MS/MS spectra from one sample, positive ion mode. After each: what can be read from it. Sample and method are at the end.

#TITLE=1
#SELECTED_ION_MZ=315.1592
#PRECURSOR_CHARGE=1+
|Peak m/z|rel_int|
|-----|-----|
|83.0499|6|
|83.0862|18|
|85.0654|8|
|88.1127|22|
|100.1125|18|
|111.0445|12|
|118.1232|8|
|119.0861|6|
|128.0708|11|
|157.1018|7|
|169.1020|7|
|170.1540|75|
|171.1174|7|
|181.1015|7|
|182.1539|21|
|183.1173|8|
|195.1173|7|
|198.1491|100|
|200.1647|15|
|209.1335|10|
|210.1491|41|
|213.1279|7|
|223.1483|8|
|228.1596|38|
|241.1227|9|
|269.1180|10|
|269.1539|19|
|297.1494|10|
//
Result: Neutral losses: CH2O2 to 269.1539. Peaks explained: 269.1539 C18H21O2+, 111.0445 C6H7O2+, 83.0862 C6H11+. Ion formula probably C19H23O4+. Much of the strong signal is not assigned to this ion. Retention 325 s.

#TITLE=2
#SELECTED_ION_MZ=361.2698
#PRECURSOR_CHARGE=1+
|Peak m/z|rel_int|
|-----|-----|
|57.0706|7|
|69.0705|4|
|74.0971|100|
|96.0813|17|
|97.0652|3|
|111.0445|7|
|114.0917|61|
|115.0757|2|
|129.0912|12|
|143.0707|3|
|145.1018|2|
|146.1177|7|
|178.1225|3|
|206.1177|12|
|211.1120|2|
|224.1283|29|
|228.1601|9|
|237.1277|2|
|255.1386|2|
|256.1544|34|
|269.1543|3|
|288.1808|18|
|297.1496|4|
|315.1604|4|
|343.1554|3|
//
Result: Fragments with one fitting formula: 114.0917 C6H12NO+, 96.0813 C6H10N+, 74.0971 C4H12N+. Candidate ion formulas, none certain: C18H37N2O5+ (score 0.32, explains 62%). Retention 326 s.

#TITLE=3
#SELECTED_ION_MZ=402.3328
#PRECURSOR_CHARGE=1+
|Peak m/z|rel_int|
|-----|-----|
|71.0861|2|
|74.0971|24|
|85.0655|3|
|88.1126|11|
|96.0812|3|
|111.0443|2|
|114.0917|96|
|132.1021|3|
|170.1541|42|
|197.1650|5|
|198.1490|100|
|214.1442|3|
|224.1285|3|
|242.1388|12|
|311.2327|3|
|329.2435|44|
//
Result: Fragments with one fitting formula: 170.1541 C10H20NO+, 114.0917 C6H12NO+, 74.0971 C4H12N+. Candidate ion formulas, none certain: C21H44N3O4+ (score 0.13, explains 87%). Retention 327 s.

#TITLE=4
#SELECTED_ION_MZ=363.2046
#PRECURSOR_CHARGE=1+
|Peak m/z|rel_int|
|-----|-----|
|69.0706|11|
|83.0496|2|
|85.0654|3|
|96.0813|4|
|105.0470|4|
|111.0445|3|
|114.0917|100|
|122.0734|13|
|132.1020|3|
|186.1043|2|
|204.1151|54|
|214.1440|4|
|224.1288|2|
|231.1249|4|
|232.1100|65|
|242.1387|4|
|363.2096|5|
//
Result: Reads as calcium adduct ion (CaC14H33N3O5+). Confidence 0.51. Retention 328 s.

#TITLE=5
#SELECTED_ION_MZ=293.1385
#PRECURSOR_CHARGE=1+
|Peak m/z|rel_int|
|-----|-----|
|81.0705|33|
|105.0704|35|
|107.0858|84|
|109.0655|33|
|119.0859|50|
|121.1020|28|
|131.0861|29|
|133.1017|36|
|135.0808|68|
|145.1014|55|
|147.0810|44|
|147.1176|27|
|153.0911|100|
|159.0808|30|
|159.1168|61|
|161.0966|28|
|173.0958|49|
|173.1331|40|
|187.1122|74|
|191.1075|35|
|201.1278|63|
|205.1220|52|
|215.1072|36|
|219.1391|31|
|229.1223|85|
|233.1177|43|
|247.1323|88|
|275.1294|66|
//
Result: Neutral losses: H2O to 275.1294, C2H4O2 to 233.1177, CH2O2 + H2O to 229.1223, C6H10O4 to 147.0810. C16H21O5+; most likely C16H20O5 as [M+H]+. No structure assigned. Confidence 0.81. Retention 331 s.

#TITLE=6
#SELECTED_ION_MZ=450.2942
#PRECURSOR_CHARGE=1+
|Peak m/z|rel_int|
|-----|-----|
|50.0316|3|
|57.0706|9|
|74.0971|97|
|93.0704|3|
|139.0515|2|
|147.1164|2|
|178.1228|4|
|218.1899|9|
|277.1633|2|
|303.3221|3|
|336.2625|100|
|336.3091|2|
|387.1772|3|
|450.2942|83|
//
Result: C22H41N3NaO5+; most likely C22H41N3O5 as [M+Na]+. No structure assigned. Likely class: Fatty Acyls. Another ion of the same compound would help confirm this. Confidence 0.82. Retention 332 s.

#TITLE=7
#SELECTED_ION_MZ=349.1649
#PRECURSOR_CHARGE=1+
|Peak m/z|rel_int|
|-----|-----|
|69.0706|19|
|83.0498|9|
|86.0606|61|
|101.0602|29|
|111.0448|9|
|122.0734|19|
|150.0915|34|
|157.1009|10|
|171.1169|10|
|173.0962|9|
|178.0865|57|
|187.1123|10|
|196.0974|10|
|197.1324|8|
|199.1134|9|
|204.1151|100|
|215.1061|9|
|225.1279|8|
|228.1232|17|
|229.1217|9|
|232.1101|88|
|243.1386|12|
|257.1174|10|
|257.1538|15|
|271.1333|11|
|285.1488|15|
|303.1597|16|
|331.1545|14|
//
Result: Neutral losses: H2O to 331.1545, CH2O2 to 303.1597, CH2O2 + H2O to 285.1488. C19H25O6+; most likely C19H24O6 as [M+H]+. No structure assigned. Confidence 0.85. Retention 334 s.

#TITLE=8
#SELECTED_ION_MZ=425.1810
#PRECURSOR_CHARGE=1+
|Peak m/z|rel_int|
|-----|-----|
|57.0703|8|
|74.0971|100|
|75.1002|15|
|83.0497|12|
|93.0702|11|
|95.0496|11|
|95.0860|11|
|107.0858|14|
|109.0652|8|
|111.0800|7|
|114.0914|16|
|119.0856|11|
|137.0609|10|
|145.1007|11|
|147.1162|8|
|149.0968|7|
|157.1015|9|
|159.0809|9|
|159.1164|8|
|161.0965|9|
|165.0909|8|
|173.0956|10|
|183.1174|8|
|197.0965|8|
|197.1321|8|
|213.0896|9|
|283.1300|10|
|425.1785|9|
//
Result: Ion formula probably C21H29O9+. Much of the strong signal is not assigned to this ion. Retention 334 s.

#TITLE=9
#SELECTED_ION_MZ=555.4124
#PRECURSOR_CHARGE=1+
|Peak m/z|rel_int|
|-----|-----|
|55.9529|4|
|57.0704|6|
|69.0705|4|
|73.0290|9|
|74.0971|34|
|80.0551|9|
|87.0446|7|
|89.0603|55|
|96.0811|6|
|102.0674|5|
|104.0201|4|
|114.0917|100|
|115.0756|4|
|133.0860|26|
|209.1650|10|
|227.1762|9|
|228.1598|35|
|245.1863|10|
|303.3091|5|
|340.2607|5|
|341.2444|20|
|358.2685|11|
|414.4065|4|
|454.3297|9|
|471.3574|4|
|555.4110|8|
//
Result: C29H55N4O6+; most likely C29H54N4O6 as [M+H]+. No structure assigned. Confidence 0.85. Retention 335 s.
Ranked candidates for C29H54N4O6 [M+H]+: CCCCC(=O)NCCCCCC(=O)NCCCCCC(=O)NCCCCCC(=O)NCCCCCC(=O)O (in silico) (16%); something else (84%)

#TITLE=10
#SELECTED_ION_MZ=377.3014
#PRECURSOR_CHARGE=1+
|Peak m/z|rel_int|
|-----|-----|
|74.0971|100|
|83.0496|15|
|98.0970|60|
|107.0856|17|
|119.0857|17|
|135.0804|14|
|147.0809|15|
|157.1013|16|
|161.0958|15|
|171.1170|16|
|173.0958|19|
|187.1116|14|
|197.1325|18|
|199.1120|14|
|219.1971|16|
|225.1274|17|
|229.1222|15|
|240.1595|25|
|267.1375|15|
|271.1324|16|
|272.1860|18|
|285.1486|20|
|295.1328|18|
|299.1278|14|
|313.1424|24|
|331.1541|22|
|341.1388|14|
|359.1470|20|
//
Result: Fragments with one fitting formula: 107.0856 C8H11+, 98.0970 C6H12N+, 74.0971 C4H12N+. Candidate ion formulas, none certain: C19H41N2O5+ (score 0.33, explains 40%). Retention 335 s.

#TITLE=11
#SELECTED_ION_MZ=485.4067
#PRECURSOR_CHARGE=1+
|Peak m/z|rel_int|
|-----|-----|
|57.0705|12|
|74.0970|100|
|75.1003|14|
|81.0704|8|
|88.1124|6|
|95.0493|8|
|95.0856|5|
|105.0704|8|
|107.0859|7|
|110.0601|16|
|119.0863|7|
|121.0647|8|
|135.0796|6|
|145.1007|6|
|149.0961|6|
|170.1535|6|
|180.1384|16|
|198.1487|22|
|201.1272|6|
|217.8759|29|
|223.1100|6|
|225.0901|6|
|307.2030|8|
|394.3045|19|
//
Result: Fragments with one fitting formula: 110.0601 C6H8NO+, 74.0970 C4H12N+, 57.0705 C4H9+. Retention 338 s.

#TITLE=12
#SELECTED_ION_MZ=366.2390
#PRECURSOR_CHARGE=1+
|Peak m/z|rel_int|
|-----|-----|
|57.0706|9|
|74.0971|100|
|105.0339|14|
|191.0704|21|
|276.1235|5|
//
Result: Ion formula probably C19H32N3O4+. Another ion of the same compound would help confirm this. Confidence 0.68. Retention 338 s.

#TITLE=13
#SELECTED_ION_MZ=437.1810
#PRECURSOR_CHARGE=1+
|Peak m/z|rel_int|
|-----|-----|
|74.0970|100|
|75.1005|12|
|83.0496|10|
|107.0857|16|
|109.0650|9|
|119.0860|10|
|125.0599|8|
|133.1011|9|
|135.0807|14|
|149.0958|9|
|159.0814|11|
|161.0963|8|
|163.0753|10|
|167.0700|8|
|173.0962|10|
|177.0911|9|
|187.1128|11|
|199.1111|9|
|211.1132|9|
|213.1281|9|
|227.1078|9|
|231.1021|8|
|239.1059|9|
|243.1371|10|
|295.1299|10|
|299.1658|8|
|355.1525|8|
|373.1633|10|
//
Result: Ion formula probably C22H29O9+. Much of the strong signal is not assigned to this ion. Retention 339 s.

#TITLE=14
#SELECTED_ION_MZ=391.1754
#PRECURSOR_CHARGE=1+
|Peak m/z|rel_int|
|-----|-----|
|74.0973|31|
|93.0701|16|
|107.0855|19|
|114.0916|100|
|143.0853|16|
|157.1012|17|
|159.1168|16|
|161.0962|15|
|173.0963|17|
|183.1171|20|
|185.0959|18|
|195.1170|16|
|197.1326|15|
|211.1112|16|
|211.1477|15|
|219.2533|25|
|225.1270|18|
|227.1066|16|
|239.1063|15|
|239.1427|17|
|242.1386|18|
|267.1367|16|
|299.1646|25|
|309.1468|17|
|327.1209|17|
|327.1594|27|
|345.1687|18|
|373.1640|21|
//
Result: Neutral losses: CH2O2 + H2O to 327.1594. Composition C21H27O7+; not identified further. Retention 339 s.

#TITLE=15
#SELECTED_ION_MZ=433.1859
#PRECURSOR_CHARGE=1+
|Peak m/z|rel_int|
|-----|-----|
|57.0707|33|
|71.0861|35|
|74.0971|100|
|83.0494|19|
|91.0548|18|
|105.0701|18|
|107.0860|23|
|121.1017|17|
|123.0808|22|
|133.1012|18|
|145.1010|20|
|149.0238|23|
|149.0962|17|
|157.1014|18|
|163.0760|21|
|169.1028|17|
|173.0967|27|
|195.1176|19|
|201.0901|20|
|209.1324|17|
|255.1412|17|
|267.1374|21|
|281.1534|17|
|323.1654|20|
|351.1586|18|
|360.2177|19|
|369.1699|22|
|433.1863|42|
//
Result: Neutral losses: CH2O2 + H2O to 369.1699. Ion formula probably C23H29O8+. Confidence 0.63. Retention 340 s.
Ranked candidates for C23H28O8 [M+H]+: CC(=O)OC1CC(C)C2(CC(c3ccoc3)OC2=O)C2CCCC3(CO3)C12OC(C)=O (14%); COC(=O)C1(CO)CCCC2=C1C(OC(C)=O)CC(C)C21CC(c2ccoc2)OC1=O (4%); something else (82%)

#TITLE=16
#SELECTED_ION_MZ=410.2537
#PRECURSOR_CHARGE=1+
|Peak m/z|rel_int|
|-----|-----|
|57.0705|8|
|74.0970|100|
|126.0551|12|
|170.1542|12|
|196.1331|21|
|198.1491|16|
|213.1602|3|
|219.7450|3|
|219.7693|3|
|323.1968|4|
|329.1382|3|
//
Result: Fragments with one fitting formula: 170.1542 C10H20NO+, 126.0551 C6H8NO2+, 74.0970 C4H12N+. Candidate ion formulas, none certain: C22H36NO6+ (score 0.74, explains 51%). Retention 341 s.

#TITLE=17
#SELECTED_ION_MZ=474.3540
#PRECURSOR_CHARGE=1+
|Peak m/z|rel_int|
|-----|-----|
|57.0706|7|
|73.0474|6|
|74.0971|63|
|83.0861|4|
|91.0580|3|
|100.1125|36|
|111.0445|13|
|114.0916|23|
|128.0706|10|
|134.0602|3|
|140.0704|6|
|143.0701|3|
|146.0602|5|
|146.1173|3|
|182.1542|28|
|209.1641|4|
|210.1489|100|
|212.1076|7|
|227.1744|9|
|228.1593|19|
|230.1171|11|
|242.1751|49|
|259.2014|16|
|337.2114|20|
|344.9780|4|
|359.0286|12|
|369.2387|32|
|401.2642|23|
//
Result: Ion formula probably C24H48N3O6+. This scan alone may not settle the call. Confidence 0.69. Retention 343 s.

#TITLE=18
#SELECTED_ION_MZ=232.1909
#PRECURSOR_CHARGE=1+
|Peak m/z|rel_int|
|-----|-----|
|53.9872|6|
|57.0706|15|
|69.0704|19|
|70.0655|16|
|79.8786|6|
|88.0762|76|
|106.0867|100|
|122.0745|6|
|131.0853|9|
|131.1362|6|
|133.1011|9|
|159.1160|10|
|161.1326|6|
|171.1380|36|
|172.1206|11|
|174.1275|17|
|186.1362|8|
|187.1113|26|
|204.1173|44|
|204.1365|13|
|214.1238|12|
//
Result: Likely N,N-bis(2-hydroxyethyl)octanamide, CCCCCCCC(=O)N(CCO)CCO (C12H25NO3, [M+H]+). Likely class: Fatty Acyls. This scan alone may not settle the call. Confidence 0.73. Retention 344 s.
Ranked candidates for C12H25NO3 [M+H]+: N,N-bis(2-hydroxyethyl)octanamide, CCCCCCCC(=O)N(CCO)CCO (73%); something else (27%)

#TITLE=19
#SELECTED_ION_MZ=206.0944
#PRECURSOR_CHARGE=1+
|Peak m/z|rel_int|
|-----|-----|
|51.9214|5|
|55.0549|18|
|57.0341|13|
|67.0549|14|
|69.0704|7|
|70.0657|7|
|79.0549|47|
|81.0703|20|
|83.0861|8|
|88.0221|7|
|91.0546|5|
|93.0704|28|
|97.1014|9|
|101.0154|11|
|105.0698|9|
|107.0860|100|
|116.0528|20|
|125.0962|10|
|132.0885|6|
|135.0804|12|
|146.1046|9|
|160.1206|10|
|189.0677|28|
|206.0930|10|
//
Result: Neutral losses: NH3 to 189.0677. C9H17ClNO2+; most likely C9H13ClO2 as [M+NH4]+. No structure assigned. Confidence 0.87. Retention 344 s.

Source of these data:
Source given for the study: environmental samples
MS platform: Q Exactive HF
Preparation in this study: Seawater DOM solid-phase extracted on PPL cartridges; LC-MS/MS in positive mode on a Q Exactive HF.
Method: LC-MS/MS positive mode, Q Exactive HF
Material: seawater dissolved organic matter
Extract: PPL solid-phase extraction
Setting: incubation experiment E1
Title: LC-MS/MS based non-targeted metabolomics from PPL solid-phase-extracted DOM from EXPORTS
